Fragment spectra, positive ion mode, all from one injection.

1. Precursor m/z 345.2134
over 20%: 86.096 [C5H12N+]; 136.076 [C8H10NO+]; 143.118 [C7H15N2O+]; 189.123 [C8H17N2O3+ loss of C7H12N2O2]; 171.113 [C8H15N2O2+ loss of C7H14N2O3]
5 to 20%: 157.097 [C7H13N2O2+ loss of C8H16N2O3]; 270.181 [C13H24N3O3+ loss of C2H5NO2]; 246.145 [C10H20N3O4+ loss of C5H9NO]; 129.102 [C6H13N2O+]; 175.107 [C7H15N2O3+ loss of C8H14N2O2]; 145.133 [C7H17N2O+]; 132.065 [C5H10NO3+]
up to 5%: 225.160 [C12H21N2O2+ loss of C3H8N2O3]; 86.060 [C4H8NO+]; 120.081 [C8H10N+]; 189.087 [C7H13N2O4+ loss of C8H16N2O]; 345.218; 84.044; 115.086
-> Ion C15H29N4O5+, likely [M+H]+ of C15H28N4O5; structure open. Retention time: 1.5 min.

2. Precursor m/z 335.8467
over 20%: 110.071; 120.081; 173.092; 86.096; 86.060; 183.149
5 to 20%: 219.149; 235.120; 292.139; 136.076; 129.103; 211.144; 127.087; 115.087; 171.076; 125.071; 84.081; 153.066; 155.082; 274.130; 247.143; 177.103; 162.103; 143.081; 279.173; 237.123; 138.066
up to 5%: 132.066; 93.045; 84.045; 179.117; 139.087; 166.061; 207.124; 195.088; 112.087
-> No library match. No formula scored well. Small ions: 129.103 C6H13N2O+, 127.087 C6H11N2O+, 125.071 C6H9N2O+, 120.081 C8H10N+, 115.087 C5H11N2O+, 110.071 C5H8N3+, 86.096 C5H12N+, 86.060 C4H8NO+, 84.081 C5H10N+. Commonly read as 120.081 (phenylalanine immonium), 110.071 (histidine immonium), 86.096 (leucine or isoleucine immonium), though other structures fit. Retention time: 1.5 min.

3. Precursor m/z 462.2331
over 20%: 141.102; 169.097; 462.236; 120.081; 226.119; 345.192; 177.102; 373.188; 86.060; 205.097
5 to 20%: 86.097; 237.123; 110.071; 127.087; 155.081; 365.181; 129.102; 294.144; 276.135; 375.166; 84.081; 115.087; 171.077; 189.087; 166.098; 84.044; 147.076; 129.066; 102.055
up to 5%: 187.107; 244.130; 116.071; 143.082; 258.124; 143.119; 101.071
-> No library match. Ranked ion formulas (unconfirmed): C22H32N5O6+ (score 0.30, explains 100%). Small ions: 171.077 C7H11N2O3+, 169.097 C8H13N2O2+, 155.081 C7H11N2O2+, 147.076 C5H11N2O3+, 141.102 C7H13N2O+, 129.102 C6H13N2O+, 129.066 C5H9N2O2+, 127.087 C6H11N2O+, 120.081 C8H10N+, 115.087 C5H11N2O+, 110.071 C5H8N3+, 102.055 C4H8NO2+, 86.097 C5H12N+, 86.060 C4H8NO+, 84.081 C5H10N+, 84.044 C4H6NO+. Commonly read as 120.081 (phenylalanine immonium), 110.071 (histidine immonium), 86.097 (leucine or isoleucine immonium), though other structures fit. Retention time: 1.7 min.

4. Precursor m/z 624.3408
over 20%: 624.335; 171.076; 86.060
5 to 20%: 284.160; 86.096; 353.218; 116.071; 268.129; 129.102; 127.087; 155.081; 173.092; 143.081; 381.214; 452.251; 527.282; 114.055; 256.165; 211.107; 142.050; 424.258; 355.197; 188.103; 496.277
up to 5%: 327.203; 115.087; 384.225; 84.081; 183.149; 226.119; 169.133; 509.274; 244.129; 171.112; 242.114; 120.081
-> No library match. No formula scored well. Small ions: 173.092 C7H13N2O3+, 171.076 C7H11N2O3+, 155.081 C7H11N2O2+, 143.081 C6H11N2O2+, 142.050 C6H8NO3+, 129.102 C6H13N2O+, 127.087 C6H11N2O+, 120.081 C8H10N+, 116.071 C5H10NO2+, 115.087 C5H11N2O+, 114.055 C5H8NO2+, 86.096 C5H12N+, 86.060 C4H8NO+, 84.081 C5H10N+. Commonly read as 86.096 (leucine or isoleucine immonium), though other structures fit. Retention time: 1.8 min.

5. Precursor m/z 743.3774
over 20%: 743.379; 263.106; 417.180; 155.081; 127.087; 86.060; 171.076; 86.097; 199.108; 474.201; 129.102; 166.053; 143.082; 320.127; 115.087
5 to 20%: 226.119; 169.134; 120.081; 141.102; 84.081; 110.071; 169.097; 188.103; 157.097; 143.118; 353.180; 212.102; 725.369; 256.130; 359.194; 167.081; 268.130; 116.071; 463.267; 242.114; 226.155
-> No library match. No formula scored well. Neutral losses: H2O to 725.369. Small ions: 171.076 C7H11N2O3+, 169.134 C9H17N2O+, 169.097 C8H13N2O2+, 167.081 C8H11N2O2+, 157.097 C7H13N2O2+, 155.081 C7H11N2O2+, 143.118 C7H15N2O+, 143.082 C6H11N2O2+, 141.102 C7H13N2O+, 129.102 C6H13N2O+, 127.087 C6H11N2O+, 120.081 C8H10N+, 116.071 C5H10NO2+, 115.087 C5H11N2O+, 110.071 C5H8N3+, 86.097 C5H12N+, 86.060 C4H8NO+, 84.081 C5H10N+. Commonly read as 120.081 (phenylalanine immonium), 86.097 (leucine or isoleucine immonium), 84.081 (lysine or pipecolate immonium), though other structures fit. Retention time: 1.9 min.

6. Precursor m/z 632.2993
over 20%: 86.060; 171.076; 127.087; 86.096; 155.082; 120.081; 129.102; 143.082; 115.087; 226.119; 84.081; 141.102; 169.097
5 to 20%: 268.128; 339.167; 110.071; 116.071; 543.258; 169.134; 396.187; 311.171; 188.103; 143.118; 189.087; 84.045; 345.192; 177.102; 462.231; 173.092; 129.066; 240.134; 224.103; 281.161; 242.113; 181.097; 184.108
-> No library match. Ranked ion formulas (unconfirmed): C32H46N3O8S+ (score 0.11, explains 100%). Small ions: 173.092 C7H13N2O3+, 171.076 C7H11N2O3+, 169.134 C9H17N2O+, 169.097 C8H13N2O2+, 155.082 C7H11N2O2+, 143.082 C6H11N2O2+, 129.102 C6H13N2O+, 129.066 C5H9N2O2+, 127.087 C6H11N2O+, 120.081 C8H10N+, 116.071 C5H10NO2+, 115.087 C5H11N2O+, 110.071 C5H8N3+, 86.096 C5H12N+, 86.060 C4H8NO+, 84.081 C5H10N+, 84.045 C4H6NO+. Commonly read as 120.081 (phenylalanine immonium), 110.071 (histidine immonium), 86.096 (leucine or isoleucine immonium), though other structures fit. Retention time: 2.0 min.

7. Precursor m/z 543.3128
over 20%: 86.097 [C5H12N+]; 86.060 [C4H8NO+]; 171.076 [C7H11N2O3+]; 543.312 [C24H43N6O8+ (precursor)]; 302.171 [C13H24N3O5+]; 120.081 [C8H10N+]; 127.086 [C6H11N2O+]; 155.082 [C7H11N2O2+]; 143.081 [C6H11N2O2+]; 129.102 [C6H13N2O+]; 327.202; 242.114 [C10H16N3O4+]
5 to 20%: 185.092 [C8H13N2O3+]; 143.118 [C7H15N2O+]; 115.087 [C5H11N2O+]; 355.199; 284.160 [C13H22N3O4+]; 256.166 [C12H22N3O3+]; 136.076 [C8H10NO+]; 84.081 [C5H10N+]; 169.134 [C9H17N2O+]; 209.096 [C15H13O+]; 472.219; 157.097 [C7H13N2O2+]; 116.071 [C5H10NO2+]; 171.112 [C8H15N2O2+]; 189.087 [C7H13N2O4+]; 110.071 [C5H8N3+]; 270.112 [C16H16NO3+]; 197.129 [C10H17N2O2+]; 131.082 [C5H11N2O2+]; 145.097 [C6H13N2O2+]; 181.097 [C9H13N2O2+]; 188.103 [C7H14N3O3+]; 128.071 [C6H10NO2+]; 226.119 [C10H16N3O3+]
-> Tentative composition C24H43N6O8+. Retention time: 2.0 min.

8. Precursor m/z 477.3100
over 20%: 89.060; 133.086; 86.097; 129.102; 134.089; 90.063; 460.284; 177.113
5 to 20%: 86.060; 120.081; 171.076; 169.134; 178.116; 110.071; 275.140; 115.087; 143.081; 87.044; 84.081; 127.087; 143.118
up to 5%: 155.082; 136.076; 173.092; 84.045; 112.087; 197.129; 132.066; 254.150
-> Tentative composition C20H46NO11+. What was isolated is the M+1 isotope of that ion. Retention time: 2.1 min.

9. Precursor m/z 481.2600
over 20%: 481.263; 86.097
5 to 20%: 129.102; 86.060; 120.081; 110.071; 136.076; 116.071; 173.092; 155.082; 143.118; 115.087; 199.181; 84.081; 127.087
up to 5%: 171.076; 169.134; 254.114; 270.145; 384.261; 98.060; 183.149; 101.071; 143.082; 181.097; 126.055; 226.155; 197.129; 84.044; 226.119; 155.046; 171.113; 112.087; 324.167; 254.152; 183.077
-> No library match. No formula scored well. Small ions: 171.076 C7H11N2O3+, 169.134 C9H17N2O+, 155.082 C7H11N2O2+, 143.118 C7H15N2O+, 143.082 C6H11N2O2+, 136.076 C8H10NO+, 129.102 C6H13N2O+, 127.087 C6H11N2O+, 126.055 C6H8NO2+, 120.081 C8H10N+, 116.071 C5H10NO2+, 115.087 C5H11N2O+, 101.071 C4H9N2O+, 98.060 C5H8NO+, 86.097 C5H12N+, 86.060 C4H8NO+, 84.081 C5H10N+. Commonly read as 136.076 (tyrosine immonium), 120.081 (phenylalanine immonium), 86.097 (leucine or isoleucine immonium), though other structures fit. Retention time: 2.1 min.

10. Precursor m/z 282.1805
over 20%: 87.079; 119.069; 209.116 [C10H15N3O2+•]; 86.071 [C3H8N3+ loss of C11H16O3]; 179.118 [C10H15N2O+ loss of C4H9NO2]; 116.082 [C4H10N3O+ loss of C10H14O2]; 100.087 [C4H10N3+ loss of C10H14O3]; 137.096 [C9H13O+ loss of C5H11N3O2]; 118.097 [C4H12N3O+ loss of C10H12O2]; 282.181 [C14H24N3O3+ (precursor)]
5 to 20%: 86.096 [C5H12N+ loss of C9H12N2O3]; 207.113 [C11H15N2O2+ loss of C3H9NO]; 138.091 [C8H12NO+ loss of C6H12N2O2]; 169.133 [C9H17N2O+ loss of C5H7NO2]; 165.091 [C10H13O2+ loss of C4H11N3O]; 153.102 [C8H13N2O+ loss of C6H11NO2]; 84.081 [C5H10N+ loss of C9H14N2O3]
up to 5%: 150.067; 123.091 [C7H11N2+ loss of C7H13NO3]; 255.186; 180.102 [C10H14NO2+ loss of C4H10N2O]; 94.029 [C5H4NO+ loss of C9H20N2O2]; 76.076 [C3H10NO+]; 136.083; 135.080 [C9H11O+ loss of C5H13N3O2]; 108.089; 183.149; 171.076; 101.071; 135.044; 107.086; 102.054; 153.090
-> Tentatively 3-(1H-imidazol-5-yl)-2-(octanoylamino)propanoic acid, CCCCCCCC(=O)NC(Cc1cnc[nH]1)C(=O)O or a related isomer (C14H23N3O3, [M+H]+). This scan alone may not settle the call. Retention time: 2.5 min.
Ranked candidates for C14H23N3O3 [M+H]+: 3-(1H-imidazol-5-yl)-2-(octanoylamino)propanoic acid, CCCCCCCC(=O)NC(Cc1cnc[nH]1)C(=O)O 0.11; not listed 0.89

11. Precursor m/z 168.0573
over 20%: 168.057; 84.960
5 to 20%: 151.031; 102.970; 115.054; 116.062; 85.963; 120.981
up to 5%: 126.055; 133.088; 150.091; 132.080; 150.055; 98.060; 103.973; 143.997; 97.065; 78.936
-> Composition C9H11ClN+; not identified further. Possibly formed in the source. Retention time: 2.6 min.

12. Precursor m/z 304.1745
over 20%: 113.060 [C6H9O2+ loss of C8H17NO4]; 114.063; 115.075 [C6H11O2+ loss of C8H15NO4]; 115.064
-> Tentative composition C14H26NO6+. Likely class: Carboxylic acids and derivatives. Retention time: 4.0 min.

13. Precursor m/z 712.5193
over 20%: 307.263 [C20H35O2+]; 325.273 [C20H37O3+]; 89.060 [C4H9O2+]; 133.086 [C6H13O3+]; 183.138 [C11H19O2+]; 199.133 [C11H19O3+]
5 to 20%: 95.085 [C7H11+]; 81.070 [C6H9+]; 109.101 [C8H13+]; 245.226 [C18H29+]; 83.086 [C6H11+]; 177.112 [C8H17O4+]; 121.101 [C9H13+]
up to 5%: 263.236 [C18H31O+]; 87.044 [C4H7O2+]; 123.117 [C9H15+]; 99.044 [C5H7O2+]; 133.101 [C10H13+]; 93.070 [C7H9+]; 135.116 [C10H15+]; 107.086 [C8H11+]; 97.101; 147.117; 289.254; 351.290; 119.085; 161.133; 105.070; 163.148; 79.054; 149.132; 712.514 [C36H74NO12+ (precursor)]; 137.132
-> Ion C36H74NO12+, likely [M+NH4]+ of C36H70O12; structure open. Retention time: 5.8 min.

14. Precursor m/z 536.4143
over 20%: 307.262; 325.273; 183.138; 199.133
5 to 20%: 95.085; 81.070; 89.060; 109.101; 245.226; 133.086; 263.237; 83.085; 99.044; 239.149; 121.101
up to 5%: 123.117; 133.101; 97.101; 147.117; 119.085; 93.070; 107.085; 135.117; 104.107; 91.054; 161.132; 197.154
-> Tentative composition C28H58NO8+. Much of the strong signal is not assigned to this ion. Retention time: 5.9 min.

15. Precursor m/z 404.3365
over 20%: 325.273 [C20H37O3+ loss of C2H9NO2]; 307.262 [C20H35O2+ loss of C2H11NO3]; 129.018 [C5H5O4+]; 245.226; 81.070 [C6H9+]; 95.085 [C7H11+]; 263.237; 185.081 [C9H13O4+]; 183.137 [C11H19O2+]; 109.101 [C8H13+]; 157.013; 130.022; 186.084; 199.132 [C11H19O3+]; 83.086 [C6H11+]; 121.101 [C9H13+]; 133.101 [C10H13+]; 97.101 [C7H13+]; 158.016
5 to 20%: 123.117 [C9H15+]; 147.117 [C11H15+]; 161.132 [C12H17+]; 149.133 [C11H17+]; 107.086 [C8H11+]; 90.977; 137.132 [C10H17+]; 139.003; 243.159; 175.148 [C13H19+]; 119.086 [C9H11+]; 165.164 [C12H21+]; 179.179 [C13H23+]; 260.158; 135.117 [C10H15+]; 217.034; 91.054 [C7H7+]
-> Ion C22H46NO5+, likely [M+NH4]+ of C22H42O5; structure open. Likely class: Fatty Acyls. Retention time: 6.0 min.
Ranked candidates for C22H42O5 [M+NH4]+: 2-(2-hydroxyethoxy)ethyl (Z,12R)-12-hydroxyoctadec-9-enoate, CCCCCCC(O)CC=CCCCCCCCC(=O)OCCOCCO 0.26; CCCCCCCCC1OC1CCCCCCCC(=O)OCCOCCO (in silico) 0.03; not listed 0.71

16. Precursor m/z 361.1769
over 20%: 361.177 [C22H26NaO3+ (precursor)]
5 to 20%: 189.127 [C13H17O+ loss of C9H9NaO2]; 133.065 [C9H9O+]; 129.018
up to 5%: 119.086 [C9H11+]; 185.082; 320.223; 233.884; 90.976; 113.008; 107.916; 84.878
-> Tentative composition C22H26NaO3+. This scan alone may not settle the call. Retention time: 6.0 min.

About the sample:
Sample origin: Homo sapiens
Instrument: Q Exactive
Preparation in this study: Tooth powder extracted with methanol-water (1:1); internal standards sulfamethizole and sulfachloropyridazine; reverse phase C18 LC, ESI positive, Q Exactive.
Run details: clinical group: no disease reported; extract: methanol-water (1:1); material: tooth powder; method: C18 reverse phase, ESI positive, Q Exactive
Dataset: phase2 1000 teeth
